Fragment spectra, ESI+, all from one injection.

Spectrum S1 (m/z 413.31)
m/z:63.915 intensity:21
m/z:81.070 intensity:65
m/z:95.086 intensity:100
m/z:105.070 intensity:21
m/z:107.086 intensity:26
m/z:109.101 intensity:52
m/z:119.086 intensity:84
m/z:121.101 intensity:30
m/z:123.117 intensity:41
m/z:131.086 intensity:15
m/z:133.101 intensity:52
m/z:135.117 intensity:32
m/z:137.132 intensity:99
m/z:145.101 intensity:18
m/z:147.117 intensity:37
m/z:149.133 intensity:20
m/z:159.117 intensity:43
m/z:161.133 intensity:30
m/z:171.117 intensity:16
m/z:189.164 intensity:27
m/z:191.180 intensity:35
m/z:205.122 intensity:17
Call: Low-mass fragments fit 171.117 C13H15+, 161.133 C12H17+, 159.117 C12H15+, 149.133 C11H17+, 145.101 C11H13+, 137.132 C10H17+, 131.086 C10H11+, 119.086 C9H11+, 109.101 C8H13+, 107.086 C8H11+, 105.070 C8H9+, 95.086 C7H11+, 81.070 C6H9+. tR 293 s.

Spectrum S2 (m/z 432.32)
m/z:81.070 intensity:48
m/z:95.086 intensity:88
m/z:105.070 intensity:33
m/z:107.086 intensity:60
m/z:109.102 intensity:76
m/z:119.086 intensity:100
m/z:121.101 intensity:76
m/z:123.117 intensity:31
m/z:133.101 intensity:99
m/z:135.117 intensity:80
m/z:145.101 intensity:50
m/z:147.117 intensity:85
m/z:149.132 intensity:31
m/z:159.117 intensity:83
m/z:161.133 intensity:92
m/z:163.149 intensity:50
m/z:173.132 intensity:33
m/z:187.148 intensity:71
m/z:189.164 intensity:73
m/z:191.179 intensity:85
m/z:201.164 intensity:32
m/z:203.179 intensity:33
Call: Ion formula probably C27H43O4+. What was isolated is the M+1 isotope of that ion. (p = 0.89). tR 294 s.

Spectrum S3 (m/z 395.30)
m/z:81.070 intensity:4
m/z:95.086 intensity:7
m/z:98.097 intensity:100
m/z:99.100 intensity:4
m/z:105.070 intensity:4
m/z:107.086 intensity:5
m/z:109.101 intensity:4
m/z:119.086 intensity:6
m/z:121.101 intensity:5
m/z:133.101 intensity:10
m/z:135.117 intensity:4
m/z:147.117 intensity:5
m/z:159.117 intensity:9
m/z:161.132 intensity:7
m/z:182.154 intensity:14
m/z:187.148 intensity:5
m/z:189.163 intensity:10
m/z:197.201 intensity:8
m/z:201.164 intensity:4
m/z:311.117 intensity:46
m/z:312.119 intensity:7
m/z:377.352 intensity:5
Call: Low-mass fragments fit 161.132 C12H17+, 159.117 C12H15+, 119.086 C9H11+, 98.097 C6H12N+, 95.086 C7H11+. tR 300 s.

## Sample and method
Species: Euphorbiaceae
Acquired on: Q-Exactive Plus
Preparation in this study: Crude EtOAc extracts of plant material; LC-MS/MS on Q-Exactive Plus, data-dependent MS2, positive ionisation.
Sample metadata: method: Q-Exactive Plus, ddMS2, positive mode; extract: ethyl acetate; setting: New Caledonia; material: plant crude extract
Title: New Caledonian Euphorbiaceae part2
Repository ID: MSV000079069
